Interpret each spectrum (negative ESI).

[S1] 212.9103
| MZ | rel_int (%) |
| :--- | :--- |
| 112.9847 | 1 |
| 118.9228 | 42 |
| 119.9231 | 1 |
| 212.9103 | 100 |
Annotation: Likely inorganic or metal-containing ion. RT 466 s. CE 21.5.

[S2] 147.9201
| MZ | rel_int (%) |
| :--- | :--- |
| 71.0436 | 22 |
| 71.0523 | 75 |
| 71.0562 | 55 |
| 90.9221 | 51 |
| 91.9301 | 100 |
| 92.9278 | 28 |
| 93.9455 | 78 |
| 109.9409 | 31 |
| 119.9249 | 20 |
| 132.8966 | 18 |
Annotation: Likely inorganic or metal-containing ion. RT 466 s. CE 21.5.

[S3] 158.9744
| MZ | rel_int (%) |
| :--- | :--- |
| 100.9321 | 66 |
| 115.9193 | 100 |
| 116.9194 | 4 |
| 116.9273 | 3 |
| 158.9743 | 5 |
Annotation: Likely inorganic or metal-containing ion. RT 466 s. CE 21.5.

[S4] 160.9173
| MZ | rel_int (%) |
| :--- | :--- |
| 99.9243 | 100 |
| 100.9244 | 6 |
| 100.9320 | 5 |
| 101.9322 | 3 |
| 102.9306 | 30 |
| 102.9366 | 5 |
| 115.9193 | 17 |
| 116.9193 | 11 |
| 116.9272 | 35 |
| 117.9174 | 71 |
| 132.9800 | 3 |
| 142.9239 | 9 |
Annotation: Likely inorganic or metal-containing ion. The spectrum may be mixed. RT 466 s. CE 21.5.

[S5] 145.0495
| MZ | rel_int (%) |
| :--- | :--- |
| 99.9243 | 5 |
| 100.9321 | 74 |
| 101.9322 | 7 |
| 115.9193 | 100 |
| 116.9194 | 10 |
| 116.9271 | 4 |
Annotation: Likely inorganic or metal-containing ion. The spectrum may be mixed. RT 466 s. CE 21.5.

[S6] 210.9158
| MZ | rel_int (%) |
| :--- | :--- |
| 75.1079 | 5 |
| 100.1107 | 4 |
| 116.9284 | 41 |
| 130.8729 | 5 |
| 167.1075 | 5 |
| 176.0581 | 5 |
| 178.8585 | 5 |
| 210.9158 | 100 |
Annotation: Likely inorganic or metal-containing ion. A better scan would help confirm this. RT 467 s. CE 21.5.

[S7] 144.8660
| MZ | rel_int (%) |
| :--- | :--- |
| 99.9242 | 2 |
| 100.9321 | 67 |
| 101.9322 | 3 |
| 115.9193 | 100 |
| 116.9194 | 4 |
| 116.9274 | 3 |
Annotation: Likely inorganic or metal-containing ion. The spectrum may be mixed. RT 467 s. CE 21.5.

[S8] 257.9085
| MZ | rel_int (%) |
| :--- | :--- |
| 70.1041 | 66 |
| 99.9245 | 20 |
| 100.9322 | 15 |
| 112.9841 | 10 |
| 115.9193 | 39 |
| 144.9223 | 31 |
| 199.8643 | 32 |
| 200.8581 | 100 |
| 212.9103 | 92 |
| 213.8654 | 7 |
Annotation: Likely inorganic or metal-containing ion. RT 467 s. CE 21.5.

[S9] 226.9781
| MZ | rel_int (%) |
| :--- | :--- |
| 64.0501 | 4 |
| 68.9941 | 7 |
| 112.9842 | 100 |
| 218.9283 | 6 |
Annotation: Likely inorganic or metal-containing ion. RT 467 s. CE 21.5.

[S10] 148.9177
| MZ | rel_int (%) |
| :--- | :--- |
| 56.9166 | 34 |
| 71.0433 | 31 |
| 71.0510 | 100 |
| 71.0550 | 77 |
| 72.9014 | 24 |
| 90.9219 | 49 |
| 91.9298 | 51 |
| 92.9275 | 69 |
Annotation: Likely inorganic or metal-containing ion. The spectrum may be mixed. RT 468 s. CE 21.5.

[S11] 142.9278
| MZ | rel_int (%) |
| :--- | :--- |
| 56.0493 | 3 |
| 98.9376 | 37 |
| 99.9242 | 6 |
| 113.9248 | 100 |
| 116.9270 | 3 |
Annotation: Likely inorganic or metal-containing ion. RT 468 s. CE 21.5.

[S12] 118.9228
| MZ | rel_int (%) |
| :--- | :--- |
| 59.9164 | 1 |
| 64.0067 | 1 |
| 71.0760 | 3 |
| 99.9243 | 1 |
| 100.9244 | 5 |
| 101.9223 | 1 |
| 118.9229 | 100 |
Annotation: Likely inorganic or metal-containing ion. RT 468 s. CE 21.5.

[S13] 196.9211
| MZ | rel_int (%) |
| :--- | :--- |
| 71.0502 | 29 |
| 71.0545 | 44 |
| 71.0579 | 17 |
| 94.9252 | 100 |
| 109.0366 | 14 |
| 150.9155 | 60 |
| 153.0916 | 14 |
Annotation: Likely inorganic or metal-containing ion. RT 469 s. CE 21.5.

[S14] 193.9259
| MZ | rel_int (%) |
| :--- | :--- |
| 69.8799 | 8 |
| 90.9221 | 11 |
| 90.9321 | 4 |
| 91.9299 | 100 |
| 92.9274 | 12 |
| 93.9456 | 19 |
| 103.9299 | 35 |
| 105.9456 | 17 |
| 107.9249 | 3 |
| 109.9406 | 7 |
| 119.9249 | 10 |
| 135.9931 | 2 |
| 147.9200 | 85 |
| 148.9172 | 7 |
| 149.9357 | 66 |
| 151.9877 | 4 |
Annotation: Likely inorganic or metal-containing ion. RT 469 s. CE 21.5.

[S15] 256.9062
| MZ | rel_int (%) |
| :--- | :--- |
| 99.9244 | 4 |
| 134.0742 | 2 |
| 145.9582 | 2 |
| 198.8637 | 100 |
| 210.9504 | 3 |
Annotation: Likely inorganic or metal-containing ion. A better scan would help confirm this. RT 469 s. CE 21.5.

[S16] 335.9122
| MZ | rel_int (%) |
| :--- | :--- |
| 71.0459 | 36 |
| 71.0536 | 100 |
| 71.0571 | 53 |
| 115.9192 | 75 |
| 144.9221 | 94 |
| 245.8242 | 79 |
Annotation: Likely inorganic or metal-containing ion. RT 469 s. CE 21.5.

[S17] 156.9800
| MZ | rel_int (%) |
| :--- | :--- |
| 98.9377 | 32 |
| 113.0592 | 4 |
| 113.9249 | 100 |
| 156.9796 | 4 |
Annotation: Likely inorganic or metal-containing ion. RT 470 s. CE 21.5.

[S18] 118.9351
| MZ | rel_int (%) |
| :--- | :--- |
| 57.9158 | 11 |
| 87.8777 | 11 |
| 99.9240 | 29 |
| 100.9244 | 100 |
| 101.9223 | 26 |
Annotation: Likely inorganic or metal-containing ion. A better scan would help confirm this. The spectrum may be mixed. RT 470 s. CE 21.5.

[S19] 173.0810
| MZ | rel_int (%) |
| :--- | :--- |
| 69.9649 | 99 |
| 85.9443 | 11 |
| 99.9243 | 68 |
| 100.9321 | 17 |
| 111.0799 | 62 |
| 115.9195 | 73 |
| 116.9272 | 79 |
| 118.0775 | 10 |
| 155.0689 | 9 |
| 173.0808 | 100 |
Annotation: Likely inorganic or metal-containing ion. RT 470 s. CE 21.5.

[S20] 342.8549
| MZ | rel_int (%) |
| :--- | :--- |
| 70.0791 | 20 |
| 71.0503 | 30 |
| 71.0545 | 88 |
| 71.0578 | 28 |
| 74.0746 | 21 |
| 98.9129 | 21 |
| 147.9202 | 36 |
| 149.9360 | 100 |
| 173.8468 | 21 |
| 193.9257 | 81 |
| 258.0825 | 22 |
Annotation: Likely inorganic or metal-containing ion. RT 471 s. CE 21.5.

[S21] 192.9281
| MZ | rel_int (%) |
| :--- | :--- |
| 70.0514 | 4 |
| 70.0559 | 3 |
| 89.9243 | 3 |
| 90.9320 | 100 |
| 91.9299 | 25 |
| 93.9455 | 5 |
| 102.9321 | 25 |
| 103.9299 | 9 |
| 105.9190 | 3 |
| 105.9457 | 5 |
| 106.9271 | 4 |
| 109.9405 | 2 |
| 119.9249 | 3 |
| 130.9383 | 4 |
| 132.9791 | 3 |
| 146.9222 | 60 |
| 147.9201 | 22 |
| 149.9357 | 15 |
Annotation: Likely inorganic or metal-containing ion. RT 471 s. CE 21.5.

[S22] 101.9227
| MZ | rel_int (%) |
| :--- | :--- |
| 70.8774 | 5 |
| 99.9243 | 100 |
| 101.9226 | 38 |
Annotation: Likely inorganic or metal-containing ion. A better scan would help confirm this. The spectrum may be mixed. RT 472 s. CE 21.5.

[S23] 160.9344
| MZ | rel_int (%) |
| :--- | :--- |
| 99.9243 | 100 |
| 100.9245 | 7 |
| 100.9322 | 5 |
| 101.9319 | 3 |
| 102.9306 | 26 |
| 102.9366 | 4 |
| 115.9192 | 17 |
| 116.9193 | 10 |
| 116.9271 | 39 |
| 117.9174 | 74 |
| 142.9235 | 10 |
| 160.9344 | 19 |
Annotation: Likely inorganic or metal-containing ion. The spectrum may be mixed. RT 472 s. CE 21.5.

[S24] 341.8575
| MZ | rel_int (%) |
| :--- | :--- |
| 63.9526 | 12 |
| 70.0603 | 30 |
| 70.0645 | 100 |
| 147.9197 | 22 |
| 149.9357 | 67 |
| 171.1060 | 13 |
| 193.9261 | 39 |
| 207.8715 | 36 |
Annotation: Likely inorganic or metal-containing ion. RT 472 s. CE 21.5.

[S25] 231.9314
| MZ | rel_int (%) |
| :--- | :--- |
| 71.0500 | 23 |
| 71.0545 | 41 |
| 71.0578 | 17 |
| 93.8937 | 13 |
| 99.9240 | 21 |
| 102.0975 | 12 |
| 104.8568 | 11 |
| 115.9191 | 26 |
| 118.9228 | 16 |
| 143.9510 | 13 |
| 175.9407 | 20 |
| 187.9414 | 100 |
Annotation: Likely inorganic or metal-containing ion. RT 472 s. CE 21.5.

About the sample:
Organism or sample type: Solanum lycopersicum
Instrument: Thermo Q Exactive Plus Orbitrap
Method: C30 reversed phase, negative mode
Strain: Moneymaker
Treatment: control (no waterlogging)
Extract: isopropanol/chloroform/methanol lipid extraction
Material: roots
Sample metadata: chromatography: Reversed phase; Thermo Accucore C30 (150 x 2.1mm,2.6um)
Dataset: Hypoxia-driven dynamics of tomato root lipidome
